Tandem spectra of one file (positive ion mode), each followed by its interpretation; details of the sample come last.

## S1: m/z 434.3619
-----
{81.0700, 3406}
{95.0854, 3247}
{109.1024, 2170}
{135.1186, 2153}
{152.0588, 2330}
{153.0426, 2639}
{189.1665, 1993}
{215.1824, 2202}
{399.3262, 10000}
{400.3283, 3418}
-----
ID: Ion formula C27H48NO3+; adduct and structure open. A better scan would help confirm this. Retention 5.2 min.

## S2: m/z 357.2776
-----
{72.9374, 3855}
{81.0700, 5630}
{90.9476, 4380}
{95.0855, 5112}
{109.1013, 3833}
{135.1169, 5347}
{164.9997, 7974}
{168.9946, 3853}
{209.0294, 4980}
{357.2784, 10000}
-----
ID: Ion formula probably C24H37O2+. Some main peaks are unassigned, so the spectrum may be mixed. Retention 5.7 min.

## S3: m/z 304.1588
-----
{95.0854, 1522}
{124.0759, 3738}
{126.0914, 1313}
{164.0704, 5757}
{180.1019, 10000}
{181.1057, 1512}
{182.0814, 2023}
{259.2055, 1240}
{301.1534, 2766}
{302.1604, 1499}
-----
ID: By mass alone: 95.0854 C7H11+. Formula candidates: C14H26NO4S+, score 0.12. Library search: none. Retention 3.6 min.

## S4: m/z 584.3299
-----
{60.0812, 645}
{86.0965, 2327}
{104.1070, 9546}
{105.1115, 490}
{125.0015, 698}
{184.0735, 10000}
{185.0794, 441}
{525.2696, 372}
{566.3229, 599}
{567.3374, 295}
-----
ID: Tentatively the lipid LPC 22:6;O (C30H50NO8P, [M+H]+). (p = 0.58). Retention 4.7 min.
Peak assignments: 60.0812 C3H10N+; 86.0965 C5H12N+; 104.1070 C5H14NO+; 184.0735 C5H15NO4P+; 566.3229 C30H49NO7P+ (loss of H2O)

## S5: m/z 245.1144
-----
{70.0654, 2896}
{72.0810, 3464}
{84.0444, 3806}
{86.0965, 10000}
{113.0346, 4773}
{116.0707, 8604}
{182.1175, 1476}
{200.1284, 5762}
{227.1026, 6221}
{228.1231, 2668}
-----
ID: [M+H]+ of C10H16N2O5; a weak lead is Glu-Pro, NC(CCC(=O)O)C(=O)N1CCCC1C(=O)O or something close to it. (p = 0.54). Retention 0.4 min.
Peak assignments: 70.0654 C4H8N+; 72.0810 C4H10N+; 84.0444 C4H6NO+; 86.0965 C5H12N+; 113.0346 C4H5N2O2+; 116.0707 C5H10NO2+; 227.1026 C10H15N2O4+ (loss of H2O)
Possible structures for C10H16N2O5 [M+H]+ (probability): Glu-Pro, NC(CCC(=O)O)C(=O)N1CCCC1C(=O)O 0.54; none of these 0.46

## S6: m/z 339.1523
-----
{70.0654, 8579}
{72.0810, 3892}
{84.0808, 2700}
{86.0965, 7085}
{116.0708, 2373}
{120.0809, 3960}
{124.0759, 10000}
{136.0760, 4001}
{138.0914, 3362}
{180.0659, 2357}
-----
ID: Ion formula probably C16H23N2O6+. (p = 0.59). Retention 2.1 min.
Peak assignments: 70.0654 C4H8N+; 72.0810 C4H10N+; 84.0808 C5H10N+; 86.0965 C5H12N+; 116.0708 C5H10NO2+; 120.0809 C8H10N+; 124.0759 C7H10NO+; 136.0760 C8H10NO+; 138.0914 C8H12NO+; 180.0659 C9H10NO3+

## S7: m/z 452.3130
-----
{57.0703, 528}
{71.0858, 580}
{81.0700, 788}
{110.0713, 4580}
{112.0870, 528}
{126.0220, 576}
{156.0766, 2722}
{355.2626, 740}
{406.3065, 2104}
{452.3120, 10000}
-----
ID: C24H42N3O5+; most likely C24H41N3O5 as [M+H]+. No structure assigned. Class: Carboxylic acids and derivatives. A better scan would help confirm this. (p = 0.81). Retention 3.8 min.
Peak assignments: 57.0703 C4H9+; 71.0858 C5H11+; 81.0700 C6H9+; 110.0713 C5H8N3+; 112.0870 C5H10N3+; 156.0766 C6H10N3O2+; 355.2626 C22H33N3O+•; 406.3065 C23H40N3O3+ (loss of CH2O2); 452.3120 C24H42N3O5+ (precursor)
Possible structures for C24H41N3O5 [M+H]+ (probability): O=C(O)CCCCCCCCCCCCCCCCC(=O)NC(Cc1cnc[nH]1)C(=O)O (in silico) 0.10; O=C(CCCCCCCC1OC1CCCCCCCCO)NC(Cc1cnc[nH]1)C(=O)O (in silico) 0.03; none of these 0.87

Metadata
Organism or sample type: Mus musculus
MS platform: Q-Exactive
Preparation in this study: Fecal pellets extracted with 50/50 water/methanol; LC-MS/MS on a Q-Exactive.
Dose: 8 weeks
Cage: 1
Extract: 50/50 water/methanol
Time: collection 15
Latitude and longitude as deposited: 32.84 N, 117.26 W
Material: feces
Treatment: intermittent hypoxia (IHH)
Genotype: LDLR knockout
Medium: high-fat diet
Setting: In chamber
Dataset: Mouse Fecal Metabolites
Tags: Mouse, Fecal, Feces
Accession: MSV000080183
